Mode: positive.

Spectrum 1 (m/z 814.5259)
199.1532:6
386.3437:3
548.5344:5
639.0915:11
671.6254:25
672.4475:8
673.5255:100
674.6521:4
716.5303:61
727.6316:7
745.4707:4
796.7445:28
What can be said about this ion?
Best ion formula, uncertain: C47H75NO8P+. The selected precursor is its M+2 isotope peak. RT 48.8 min.

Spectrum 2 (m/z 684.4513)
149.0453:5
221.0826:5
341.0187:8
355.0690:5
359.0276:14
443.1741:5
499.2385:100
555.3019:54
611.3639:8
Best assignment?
Reads as siloxane background ion. (p = 0.95). RT 48.8 min.

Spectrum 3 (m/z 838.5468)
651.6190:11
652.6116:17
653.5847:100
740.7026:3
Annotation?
Composition C46H79NO10P+; not identified further. The selected precursor is its M+2 isotope peak. (p = 0.96). RT 48.5 min.

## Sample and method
Species: Mus musculus
MS platform: LTQ Orbitrap Velos
Extract: MPLEx chloroform/methanol, lipid phase
Strain: C57BL/6J
Method: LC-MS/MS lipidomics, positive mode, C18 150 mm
Time: 4 days
Treatment: West Nile virus E218A mutant
Material: brain cortex
Data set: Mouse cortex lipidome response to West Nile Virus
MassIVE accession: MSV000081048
